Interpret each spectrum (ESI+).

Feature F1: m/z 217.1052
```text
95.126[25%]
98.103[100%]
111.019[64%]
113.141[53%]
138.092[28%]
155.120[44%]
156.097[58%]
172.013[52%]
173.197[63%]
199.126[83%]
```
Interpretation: Unassigned. tR 3.5 min.

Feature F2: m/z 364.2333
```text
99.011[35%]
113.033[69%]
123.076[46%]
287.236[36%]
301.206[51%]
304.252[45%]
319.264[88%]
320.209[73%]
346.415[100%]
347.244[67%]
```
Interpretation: Tentative composition C17H34NO7+. Another ion of the same compound would help confirm this. Much of the strong signal is not assigned to this ion. tR 5.2 min.

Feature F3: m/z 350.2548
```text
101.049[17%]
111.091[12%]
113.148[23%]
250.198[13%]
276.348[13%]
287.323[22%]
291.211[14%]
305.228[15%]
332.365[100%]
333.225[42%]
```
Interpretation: Low-mass fragments fit 111.091 C6H11N2+. tR 5.3 min.

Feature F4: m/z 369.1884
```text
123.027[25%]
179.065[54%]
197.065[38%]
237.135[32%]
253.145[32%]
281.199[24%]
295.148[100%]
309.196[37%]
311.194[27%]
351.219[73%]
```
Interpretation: Tentative composition C17H30NaO7+. This scan alone may not settle the call. Much of the strong signal is not assigned to this ion. tR 5.3 min.

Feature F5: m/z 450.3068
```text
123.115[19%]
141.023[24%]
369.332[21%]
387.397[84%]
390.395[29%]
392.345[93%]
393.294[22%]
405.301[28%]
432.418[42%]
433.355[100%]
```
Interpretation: Not annotated. tR 5.6 min.

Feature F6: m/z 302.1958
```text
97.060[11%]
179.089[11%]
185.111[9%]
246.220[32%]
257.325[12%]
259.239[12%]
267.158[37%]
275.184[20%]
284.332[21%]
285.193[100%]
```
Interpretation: Tentative composition C15H28NO5+. tR 5.8 min.

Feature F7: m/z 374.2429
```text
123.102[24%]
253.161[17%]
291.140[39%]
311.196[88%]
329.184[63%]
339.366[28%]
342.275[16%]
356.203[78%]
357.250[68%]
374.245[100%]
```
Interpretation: Mass differences fit C2H7N to 329.184. tR 5.9 min.

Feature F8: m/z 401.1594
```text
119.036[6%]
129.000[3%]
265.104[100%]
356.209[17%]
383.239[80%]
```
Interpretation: Tentative composition C22H25O7+. This scan alone may not settle the call. Much of the strong signal is not assigned to this ion. tR 6.3 min.

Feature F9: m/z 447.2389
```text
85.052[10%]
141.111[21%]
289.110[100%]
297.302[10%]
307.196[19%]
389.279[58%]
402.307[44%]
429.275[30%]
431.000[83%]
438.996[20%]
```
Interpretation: Tentative composition C26H31N4O3+. Much of the strong signal is not assigned to this ion. tR 6.4 min.

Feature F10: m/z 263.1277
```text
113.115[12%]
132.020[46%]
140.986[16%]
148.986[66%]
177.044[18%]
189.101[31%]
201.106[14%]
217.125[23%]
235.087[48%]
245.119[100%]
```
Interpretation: Tentative composition C15H19O4+. tR 6.8 min.

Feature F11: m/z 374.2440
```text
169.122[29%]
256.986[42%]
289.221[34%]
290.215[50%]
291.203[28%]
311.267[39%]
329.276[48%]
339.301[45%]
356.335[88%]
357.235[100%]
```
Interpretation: Low-mass fragments fit 169.122 C10H17O2+. tR 8.7 min.

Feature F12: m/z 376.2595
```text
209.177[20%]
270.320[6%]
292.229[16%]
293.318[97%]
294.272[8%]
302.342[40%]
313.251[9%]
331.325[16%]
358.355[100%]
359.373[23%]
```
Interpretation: Tentative composition C21H34N3O3+. Another ion of the same compound would help confirm this. tR 9.0 min.

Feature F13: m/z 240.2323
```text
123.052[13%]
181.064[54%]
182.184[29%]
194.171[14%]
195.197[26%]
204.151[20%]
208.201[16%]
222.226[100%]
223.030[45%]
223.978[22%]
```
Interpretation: Tentative composition C15H30NO+. Much of the strong signal is not assigned to this ion. tR 9.1 min.

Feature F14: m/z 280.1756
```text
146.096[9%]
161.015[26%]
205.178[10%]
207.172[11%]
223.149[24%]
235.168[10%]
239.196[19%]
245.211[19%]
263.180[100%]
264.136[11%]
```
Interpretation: Tentative composition C12H26NO6+. Another ion of the same compound would help confirm this. Much of the strong signal is not assigned to this ion. tR 9.7 min.

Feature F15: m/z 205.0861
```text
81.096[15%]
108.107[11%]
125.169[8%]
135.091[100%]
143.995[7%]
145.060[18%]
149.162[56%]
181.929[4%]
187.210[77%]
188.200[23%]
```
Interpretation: Tentative composition C12H13O3+. This scan alone may not settle the call. Much of the strong signal is not assigned to this ion. tR 10.4 min.

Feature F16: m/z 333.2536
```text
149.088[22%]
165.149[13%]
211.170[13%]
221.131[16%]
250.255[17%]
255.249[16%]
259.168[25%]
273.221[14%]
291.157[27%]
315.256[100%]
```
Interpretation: Tentative composition C20H33N2O2+. Much of the strong signal is not assigned to this ion. tR 11.3 min.

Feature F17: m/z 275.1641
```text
128.953[7%]
149.060[3%] C9H9O2+
191.107[3%] C12H15O2+
201.126[2%]
219.101[2%] C13H15O3+
229.159[4%] C16H21O+
233.118[6%] C14H17O3+
247.170[2%] C16H23O2+
257.153[4%] C17H21O2+
275.163[100%] precursor
```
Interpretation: C17H23O3+; most likely C17H22O3 as [M+H]+. No structure assigned. tR 11.4 min.

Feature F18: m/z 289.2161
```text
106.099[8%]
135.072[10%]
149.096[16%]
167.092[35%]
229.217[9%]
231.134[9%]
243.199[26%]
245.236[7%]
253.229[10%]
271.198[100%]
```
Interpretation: The ion is C19H29O2+. This scan alone may not settle the call. Much of the strong signal is not assigned to this ion. tR 11.5 min.

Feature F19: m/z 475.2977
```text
120.883[4%]
128.954[9%]
136.053[4%]
251.048[11%] C12H12O4P+
263.988[4%]
289.201[5%]
307.109[45%] C16H20O4P+
363.172[100%] C20H28O4P+
419.232[7%]
472.833[4%]
```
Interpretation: Tentative composition C28H44O4P+. The call may need more than this one scan. tR 11.6 min.
Structure candidates for C28H43O4P [M+H]+, most likely first: bis(2,4-ditert-butylphenyl) hydrogen phosphate, CC(C)(C)c1ccc(OP(=O)(O)Oc2ccc(C(C)(C)C)cc2C(C)(C)C)c(C(C)(C)C)c1: 0.22; bis(3,5-ditert-butyl-4-hydroxyphenyl)phosphinic acid, CC(C)(C)c1cc(P(=O)(O)c2cc(C(C)(C)C)c(O)c(C(C)(C)C)c2)cc(C(C)(C)C)c1O: 0.04; CC(C)(C)c1cc(-c2cc(C(C)(C)C)cc(C(C)(C)C)c2OP(O)O)c(O)c(C(C)(C)C)c1: 0.03; bis(3,5-ditert-butylphenyl) hydrogen phosphate, CC(C)(C)c1cc(OP(=O)(O)Oc2cc(C(C)(C)C)cc(C(C)(C)C)c2)cc(C(C)(C)C)c1: 0.03; something else: 0.68

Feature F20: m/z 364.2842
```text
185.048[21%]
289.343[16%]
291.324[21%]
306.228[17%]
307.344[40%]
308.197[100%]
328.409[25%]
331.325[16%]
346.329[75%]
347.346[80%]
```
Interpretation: Tentative composition C22H38NO3+. Much of the strong signal is not assigned to this ion. tR 11.8 min.

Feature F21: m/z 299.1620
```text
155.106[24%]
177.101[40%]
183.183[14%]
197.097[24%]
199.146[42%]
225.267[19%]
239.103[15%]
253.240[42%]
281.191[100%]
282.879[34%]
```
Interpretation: Tentative composition C17H24NaO3+. Another ion of the same compound would help confirm this. Much of the strong signal is not assigned to this ion. tR 11.9 min.

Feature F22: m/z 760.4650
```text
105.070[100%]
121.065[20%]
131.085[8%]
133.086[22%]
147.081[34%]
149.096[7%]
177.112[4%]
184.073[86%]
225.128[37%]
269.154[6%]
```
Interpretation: Low-mass fragments fit 149.096 C10H13O+, 133.086 C6H13O3+, 131.085 C10H11+, 121.065 C8H9O+, 105.070 C8H9+. Commonly read as 133.086 (polyethylene glycol unit), though other structures fit. tR 12.7 min.

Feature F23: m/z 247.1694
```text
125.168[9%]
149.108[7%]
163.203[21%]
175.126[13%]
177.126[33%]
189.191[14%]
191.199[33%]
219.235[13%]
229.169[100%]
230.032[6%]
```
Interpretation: The ion is C16H23O2+. This scan alone may not settle the call. Much of the strong signal is not assigned to this ion. tR 12.9 min.

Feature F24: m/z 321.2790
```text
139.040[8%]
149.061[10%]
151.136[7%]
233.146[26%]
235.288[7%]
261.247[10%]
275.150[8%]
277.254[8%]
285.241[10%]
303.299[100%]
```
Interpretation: The ion is C21H37O2+. This scan alone may not settle the call. Much of the strong signal is not assigned to this ion. tR 15.2 min.

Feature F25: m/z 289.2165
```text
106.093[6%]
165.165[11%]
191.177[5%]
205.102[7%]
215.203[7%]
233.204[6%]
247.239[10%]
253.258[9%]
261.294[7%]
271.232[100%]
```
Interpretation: The ion is C19H29O2+. This scan alone may not settle the call. Much of the strong signal is not assigned to this ion. tR 15.5 min.

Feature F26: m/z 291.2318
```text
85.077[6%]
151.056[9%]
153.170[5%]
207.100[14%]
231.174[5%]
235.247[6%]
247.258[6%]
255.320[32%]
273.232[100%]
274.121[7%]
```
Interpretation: The ion is C19H31O2+. This scan alone may not settle the call. Much of the strong signal is not assigned to this ion. tR 15.7 min.

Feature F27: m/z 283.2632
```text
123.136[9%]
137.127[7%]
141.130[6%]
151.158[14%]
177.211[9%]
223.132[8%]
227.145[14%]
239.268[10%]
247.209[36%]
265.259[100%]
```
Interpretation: Tentative composition C18H35O2+. Much of the strong signal is not assigned to this ion. tR 15.7 min.

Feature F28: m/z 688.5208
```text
117.091[15%] C6H13O2+
122.155[3%]
131.070[6%] C6H11O3+
133.086[100%] C6H13O3+
164.877[3%]
164.919[4%]
177.112[25%] C8H17O4+
351.970[4%]
418.485[3%]
635.152[3%]
```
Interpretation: [M+NH4]+ of C34H70O12; a weak lead is CCCCCCCCCCCCOCCOCCOCCOCCOCCOCCOCCOCCOCCOCCOCCO or something close to it. Likely class: Organooxygen compounds. tR 16.3 min.
Structure candidates for C34H70O12 [M+NH4]+, most likely first: CCCCCCCCCCCCOCCOCCOCCOCCOCCOCCOCCOCCOCCOCCOCCO: 0.66; something else: 0.34

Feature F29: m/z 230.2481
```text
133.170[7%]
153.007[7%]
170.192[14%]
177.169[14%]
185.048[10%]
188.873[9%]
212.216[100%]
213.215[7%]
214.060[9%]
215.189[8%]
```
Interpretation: Tentative composition C14H32NO+. Much of the strong signal is not assigned to this ion. tR 16.6 min.

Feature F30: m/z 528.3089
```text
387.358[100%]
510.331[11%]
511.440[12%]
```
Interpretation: The ion is C27H47NO7P+. This scan alone may not settle the call. Much of the strong signal is not assigned to this ion. tR 17.2 min.

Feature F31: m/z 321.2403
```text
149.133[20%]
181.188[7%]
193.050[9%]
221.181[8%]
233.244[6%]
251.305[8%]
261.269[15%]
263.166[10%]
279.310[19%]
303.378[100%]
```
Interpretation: Tentative composition C18H34NaO3+. Another ion of the same compound would help confirm this. Much of the strong signal is not assigned to this ion. tR 17.6 min.

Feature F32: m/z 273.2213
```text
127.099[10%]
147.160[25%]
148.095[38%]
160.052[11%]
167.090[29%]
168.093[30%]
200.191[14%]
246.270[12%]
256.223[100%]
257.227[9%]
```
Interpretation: The ion is C19H29O+. This scan alone may not settle the call. Much of the strong signal is not assigned to this ion. tR 18.0 min.

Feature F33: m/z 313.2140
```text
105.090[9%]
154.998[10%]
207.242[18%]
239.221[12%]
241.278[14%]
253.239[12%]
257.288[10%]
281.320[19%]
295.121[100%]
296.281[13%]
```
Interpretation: Tentative composition C19H30NaO2+. Another ion of the same compound would help confirm this. Much of the strong signal is not assigned to this ion. tR 18.2 min.

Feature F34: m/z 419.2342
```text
251.047[36%] C12H12O4P+
307.109[100%] C16H20O4P+
363.172[92%] C20H28O4P+
```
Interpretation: [M+H]+ of C24H35O4P; a weak lead is CC(C)(C)c1ccc(OP(=O)(O)Oc2ccccc2C(C)(C)C)c(C(C)(C)C)c1 or something close to it. Likely class: Organic phosphoric acids and derivatives. tR 18.5 min.
Structure candidates for C24H35O4P [M+H]+, most likely first: CC(C)(C)c1ccc(OP(=O)(O)Oc2ccccc2C(C)(C)C)c(C(C)(C)C)c1: 0.11; CC(C)(C)c1ccc(OP(=O)(O)Oc2ccc(C(C)(C)C)cc2C(C)(C)C)cc1 (in silico): 0.05; something else: 0.84

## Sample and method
Sample origin: Homo sapiens
Acquired on: LTQ Orbitrap Velos
Preparation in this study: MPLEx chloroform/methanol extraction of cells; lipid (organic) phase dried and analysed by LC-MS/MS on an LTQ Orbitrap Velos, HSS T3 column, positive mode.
Sample: time: 36 h; treatment: icMERS-CoV infection; material: primary lung fibroblasts; method: lipidomics LC-MS/MS, positive mode, HSS T3, LTQ Orbitrap Velos
Project: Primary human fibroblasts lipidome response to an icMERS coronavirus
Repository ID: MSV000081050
